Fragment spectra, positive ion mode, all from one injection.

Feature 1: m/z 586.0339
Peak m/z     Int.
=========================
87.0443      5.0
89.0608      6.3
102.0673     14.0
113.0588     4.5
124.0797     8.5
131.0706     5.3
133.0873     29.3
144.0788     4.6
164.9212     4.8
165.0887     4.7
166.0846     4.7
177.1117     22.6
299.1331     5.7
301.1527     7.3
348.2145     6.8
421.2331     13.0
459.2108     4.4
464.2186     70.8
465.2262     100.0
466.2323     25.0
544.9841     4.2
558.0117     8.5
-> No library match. No confident formula. Small ions: 89.0608 C4H9O2+, 87.0443 C4H7O2+. Retention time: 293 s.

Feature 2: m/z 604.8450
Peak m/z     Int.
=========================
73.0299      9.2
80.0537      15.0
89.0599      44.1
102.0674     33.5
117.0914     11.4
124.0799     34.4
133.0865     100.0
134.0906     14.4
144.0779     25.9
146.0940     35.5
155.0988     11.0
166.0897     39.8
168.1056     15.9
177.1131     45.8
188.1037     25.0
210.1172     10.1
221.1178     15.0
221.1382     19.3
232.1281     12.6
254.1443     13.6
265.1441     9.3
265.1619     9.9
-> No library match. No confident formula. Small ions: 89.0599 C4H9O2+. Often a marker: 89.0599 (polyethylene glycol unit); isomers are possible. Retention time: 291 s.

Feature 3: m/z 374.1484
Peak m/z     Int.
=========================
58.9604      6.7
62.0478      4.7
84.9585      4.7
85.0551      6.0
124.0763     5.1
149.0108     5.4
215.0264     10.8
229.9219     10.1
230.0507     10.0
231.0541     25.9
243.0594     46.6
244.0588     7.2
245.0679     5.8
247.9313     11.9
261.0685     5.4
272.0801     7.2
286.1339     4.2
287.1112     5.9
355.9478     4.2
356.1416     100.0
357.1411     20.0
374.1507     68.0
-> Likely formula C19H20FN3O4 ([M+H]+, ion C19H21FN3O4+). Class: Quinolines and derivatives. Confidence 0.90. Retention time: 270 s.
Assigned peaks: 231.0541 C12H9NO4+•; 261.0685 C13H10FN2O3+ loss of C6H11NO; 356.1416 C19H19FN3O3+ loss of H2O; 374.1507 C19H21FN3O4+ (precursor)
Possible structures for C19H20FN3O4 [M+H]+ (probability): 0.25 N-acetylciprofloxacin, CC(=O)N1CCN(c2cc3c(cc2F)c(=O)c(C(=O)O)cn3C2CC2)CC1; 0.75 other

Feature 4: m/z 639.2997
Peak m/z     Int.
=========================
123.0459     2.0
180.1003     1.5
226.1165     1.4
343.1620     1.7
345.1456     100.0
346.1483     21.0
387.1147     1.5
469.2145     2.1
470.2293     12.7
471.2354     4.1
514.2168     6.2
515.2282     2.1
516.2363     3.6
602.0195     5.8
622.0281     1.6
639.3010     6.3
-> Likely formula C33H42N4O9 ([M+H]+, ion C33H43N4O9+). Class: Tetrapyrroles and derivatives. Confidence 0.76. Retention time: 263 s.
Assigned peaks: 345.1456 C18H21N2O5+; 470.2293 C25H32N3O6+ loss of C8H11NO3; 514.2168 C26H32N3O8+ loss of C7H11NO; 639.3010 C33H43N4O9+ (precursor)

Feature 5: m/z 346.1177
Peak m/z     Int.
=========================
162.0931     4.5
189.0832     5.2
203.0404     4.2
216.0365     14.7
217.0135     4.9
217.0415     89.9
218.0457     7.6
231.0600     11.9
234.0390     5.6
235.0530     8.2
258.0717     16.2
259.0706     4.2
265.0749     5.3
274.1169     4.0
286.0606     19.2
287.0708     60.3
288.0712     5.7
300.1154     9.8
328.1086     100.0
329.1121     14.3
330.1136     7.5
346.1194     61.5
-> Likely 3-oxociprofloxacin, O=C1CN(c2cc3c(cc2F)c(=O)c(C(=O)O)cn3C2CC2)CCN1 (C17H16FN3O4, [M+H]+). Class: Quinolines and derivatives. Confidence 0.71. Retention time: 245 s.
Assigned peaks: 189.0832 C11H10FN2+ loss of C6H7NO4; 235.0530 C11H8FN2O3+ loss of C6H9NO; 259.0706 C13H11N2O4+ loss of C4H6FN; 300.1154 C16H15FN3O2+ loss of CH2O2; 328.1086 C17H15FN3O3+ loss of H2O; 346.1194 C17H17FN3O4+ (precursor)
Possible structures for C17H16FN3O4 [M+H]+ (probability): 0.71 3-oxociprofloxacin, O=C1CN(c2cc3c(cc2F)c(=O)c(C(=O)O)cn3C2CC2)CCN1; 0.29 other

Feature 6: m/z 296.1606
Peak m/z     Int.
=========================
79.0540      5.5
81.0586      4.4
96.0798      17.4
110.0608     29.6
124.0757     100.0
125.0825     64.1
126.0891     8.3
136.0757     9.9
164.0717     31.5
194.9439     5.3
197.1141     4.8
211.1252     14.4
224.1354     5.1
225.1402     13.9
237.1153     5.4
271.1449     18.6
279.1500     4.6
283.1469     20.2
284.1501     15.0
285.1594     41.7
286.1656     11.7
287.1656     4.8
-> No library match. No confident formula. Small ions: 110.0608 C6H8NO+, 79.0540 C6H7+. Retention time: 266 s.

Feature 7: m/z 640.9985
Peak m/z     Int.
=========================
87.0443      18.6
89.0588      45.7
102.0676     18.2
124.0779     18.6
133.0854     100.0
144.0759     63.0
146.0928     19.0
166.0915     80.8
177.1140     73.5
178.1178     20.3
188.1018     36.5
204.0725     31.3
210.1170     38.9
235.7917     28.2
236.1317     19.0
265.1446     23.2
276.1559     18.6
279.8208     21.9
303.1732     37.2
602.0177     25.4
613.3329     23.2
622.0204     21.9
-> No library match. No confident formula. Small ions: 89.0588 C4H9O2+, 87.0443 C4H7O2+. Often a marker: 89.0588 (polyethylene glycol unit); isomers are possible. Retention time: 292 s.

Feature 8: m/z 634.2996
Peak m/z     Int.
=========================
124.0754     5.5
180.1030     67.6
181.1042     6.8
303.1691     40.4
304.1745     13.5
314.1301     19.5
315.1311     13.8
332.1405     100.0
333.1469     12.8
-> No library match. Ranked ion formulas (unconfirmed): C33H48NO9S+ 0.13. Retention time: 276 s.

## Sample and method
Source: Homo sapiens
Instrument: maXis
Preparation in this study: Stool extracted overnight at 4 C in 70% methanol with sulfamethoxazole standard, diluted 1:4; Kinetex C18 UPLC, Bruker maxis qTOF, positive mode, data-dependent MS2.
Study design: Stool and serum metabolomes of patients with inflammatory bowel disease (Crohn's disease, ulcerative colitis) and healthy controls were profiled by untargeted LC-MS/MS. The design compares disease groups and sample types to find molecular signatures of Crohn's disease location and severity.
Clinical group: Crohn's disease
Material: feces
Title: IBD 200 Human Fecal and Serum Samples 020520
